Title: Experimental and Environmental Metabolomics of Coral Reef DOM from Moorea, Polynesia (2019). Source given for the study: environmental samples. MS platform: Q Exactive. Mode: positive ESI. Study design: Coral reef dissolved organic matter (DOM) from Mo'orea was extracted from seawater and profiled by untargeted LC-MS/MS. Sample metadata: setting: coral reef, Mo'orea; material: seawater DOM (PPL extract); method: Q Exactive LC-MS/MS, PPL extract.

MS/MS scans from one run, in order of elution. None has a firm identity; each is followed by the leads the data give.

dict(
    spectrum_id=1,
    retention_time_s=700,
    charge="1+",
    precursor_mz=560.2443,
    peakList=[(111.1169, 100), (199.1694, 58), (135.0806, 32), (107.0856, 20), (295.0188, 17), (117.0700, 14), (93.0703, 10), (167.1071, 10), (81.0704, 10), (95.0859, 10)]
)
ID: Fragments with one fitting formula: 167.1071 C10H15O2+, 135.0806 C9H11O+, 117.0700 C9H9+, 111.1169 C8H15+, 107.0856 C8H11+, 95.0859 C7H11+, 93.0703 C7H9+, 81.0704 C6H9+.

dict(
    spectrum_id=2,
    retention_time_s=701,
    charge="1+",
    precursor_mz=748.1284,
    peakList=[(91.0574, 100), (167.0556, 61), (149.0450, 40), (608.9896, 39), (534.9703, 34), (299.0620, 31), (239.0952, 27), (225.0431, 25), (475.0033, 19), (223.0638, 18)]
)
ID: Likely siloxane background ion.

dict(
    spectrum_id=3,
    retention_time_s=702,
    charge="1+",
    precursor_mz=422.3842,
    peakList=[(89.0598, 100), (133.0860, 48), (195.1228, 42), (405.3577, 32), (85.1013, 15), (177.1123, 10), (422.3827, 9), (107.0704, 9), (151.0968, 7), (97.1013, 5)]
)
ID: [M+NH4]+ of C23H48O5; a weak lead is 2-[2-[2-(2-pentadecoxyethoxy)ethoxy]ethoxy]ethanol, CCCCCCCCCCCCCCCOCCOCCOCCOCCO or something close to it. Class: Organooxygen compounds.
Chance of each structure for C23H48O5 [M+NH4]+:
- 2-[2-[2-(2-pentadecoxyethoxy)ethoxy]ethoxy]ethanol, CCCCCCCCCCCCCCCOCCOCCOCCOCCO 52%
- not listed 48%
Peak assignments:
- 85.1013 C6H13+
- 97.1013 C7H13+
- 107.0704 C4H11O3+
- 151.0968 C6H15O4+
- 195.1228 C8H19O5+
- 405.3577 C23H49O5+ (loss of NH3)
- 422.3827 precursor

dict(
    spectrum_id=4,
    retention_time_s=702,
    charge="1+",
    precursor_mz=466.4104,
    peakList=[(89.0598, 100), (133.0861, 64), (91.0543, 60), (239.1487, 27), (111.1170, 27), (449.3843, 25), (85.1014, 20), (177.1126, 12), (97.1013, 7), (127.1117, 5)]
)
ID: [M+NH4]+ of C25H52O6; a weak lead is CCCCCCCCCCCCCCCOCCOCCOCCOCCOCCO or something close to it. Class: Organooxygen compounds.
Chance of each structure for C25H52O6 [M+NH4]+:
- CCCCCCCCCCCCCCCOCCOCCOCCOCCOCCO 17%
- not listed 83%
Peak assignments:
- 85.1014 C6H13+
- 91.0543 C7H7+
- 97.1013 C7H13+
- 111.1170 C8H15+
- 127.1117 C8H15O+
- 239.1487 C10H23O6+
- 449.3843 C25H53O6+ (loss of NH3)

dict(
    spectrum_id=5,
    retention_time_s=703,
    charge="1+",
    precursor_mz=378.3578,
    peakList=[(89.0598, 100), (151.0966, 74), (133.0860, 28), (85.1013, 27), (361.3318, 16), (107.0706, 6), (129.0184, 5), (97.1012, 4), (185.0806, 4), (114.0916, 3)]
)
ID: [M+NH4]+ of C21H44O4; a weak lead is 2-[2-(2-pentadecoxyethoxy)ethoxy]ethanol, CCCCCCCCCCCCCCCOCCOCCOCCO or something close to it.
Chance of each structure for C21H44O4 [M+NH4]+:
- 2-[2-(2-pentadecoxyethoxy)ethoxy]ethanol, CCCCCCCCCCCCCCCOCCOCCOCCO 66%
- not listed 34%
Peak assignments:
- 85.1013 C6H13+
- 97.1012 C7H13+
- 107.0706 C4H11O3+
- 151.0966 C6H15O4+
- 361.3318 C21H45O4+ (loss of NH3)

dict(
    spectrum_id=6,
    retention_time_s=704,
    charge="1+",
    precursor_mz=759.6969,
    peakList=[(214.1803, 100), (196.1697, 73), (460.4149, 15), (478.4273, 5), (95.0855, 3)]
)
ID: Ion formula probably C48H91N2O4+. This ion alone may not settle the call.
Peak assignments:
- 196.1697 C12H22NO+
- 214.1803 C12H24NO2+
- 460.4149 C30H54NO2+
- 478.4273 C30H56NO3+

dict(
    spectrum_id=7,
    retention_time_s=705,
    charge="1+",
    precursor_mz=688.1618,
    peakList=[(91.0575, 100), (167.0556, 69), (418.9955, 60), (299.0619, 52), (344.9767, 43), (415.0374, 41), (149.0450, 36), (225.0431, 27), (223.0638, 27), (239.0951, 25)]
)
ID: Likely siloxane background ion.

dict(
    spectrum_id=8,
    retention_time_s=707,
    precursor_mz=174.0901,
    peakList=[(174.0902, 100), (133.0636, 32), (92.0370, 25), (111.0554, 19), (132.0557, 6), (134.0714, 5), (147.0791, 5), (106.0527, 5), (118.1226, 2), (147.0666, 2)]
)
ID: Precursor loses HCN to 147.0791. Fragments with one fitting formula: 147.0666 C7H7N4+, 134.0714 C7H8N3+, 132.0557 C7H6N3+.

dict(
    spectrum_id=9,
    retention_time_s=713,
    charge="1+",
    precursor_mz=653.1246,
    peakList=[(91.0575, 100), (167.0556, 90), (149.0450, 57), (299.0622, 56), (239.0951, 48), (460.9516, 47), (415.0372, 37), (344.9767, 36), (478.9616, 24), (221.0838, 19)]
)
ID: Likely siloxane background ion.

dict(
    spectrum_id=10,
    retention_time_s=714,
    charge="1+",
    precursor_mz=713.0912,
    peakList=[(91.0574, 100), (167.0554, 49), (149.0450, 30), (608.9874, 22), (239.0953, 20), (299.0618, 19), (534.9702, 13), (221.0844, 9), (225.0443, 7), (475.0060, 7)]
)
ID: Likely siloxane background ion.

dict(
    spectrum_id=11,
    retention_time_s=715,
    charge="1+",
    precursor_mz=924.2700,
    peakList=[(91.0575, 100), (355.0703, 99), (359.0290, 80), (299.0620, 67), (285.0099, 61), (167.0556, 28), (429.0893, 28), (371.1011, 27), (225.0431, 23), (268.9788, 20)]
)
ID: Likely siloxane background ion.

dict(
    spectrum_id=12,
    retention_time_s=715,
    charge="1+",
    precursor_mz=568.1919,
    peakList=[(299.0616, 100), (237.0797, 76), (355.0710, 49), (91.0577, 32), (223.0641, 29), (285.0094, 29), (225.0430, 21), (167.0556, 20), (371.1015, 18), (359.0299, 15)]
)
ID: Likely siloxane background ion.

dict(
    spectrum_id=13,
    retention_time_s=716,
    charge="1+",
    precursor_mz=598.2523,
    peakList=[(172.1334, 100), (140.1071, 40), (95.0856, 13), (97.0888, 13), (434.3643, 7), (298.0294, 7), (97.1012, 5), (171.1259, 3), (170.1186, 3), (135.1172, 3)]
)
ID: Candidate ion formulas, none certain: C32H37N3NaO7+ 0.10. Fragments with one fitting formula: 172.1334 C9H18NO2+, 140.1071 C8H14NO+, 95.0856 C7H11+.

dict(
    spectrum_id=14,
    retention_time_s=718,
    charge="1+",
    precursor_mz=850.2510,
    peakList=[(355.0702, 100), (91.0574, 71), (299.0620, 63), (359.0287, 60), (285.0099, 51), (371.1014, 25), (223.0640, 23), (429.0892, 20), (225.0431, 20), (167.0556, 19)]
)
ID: Likely siloxane background ion.

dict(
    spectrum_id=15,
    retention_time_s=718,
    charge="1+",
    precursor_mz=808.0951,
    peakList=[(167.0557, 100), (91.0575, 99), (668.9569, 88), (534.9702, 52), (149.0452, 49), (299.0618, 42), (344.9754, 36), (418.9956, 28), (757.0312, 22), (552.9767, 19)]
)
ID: Likely siloxane background ion.
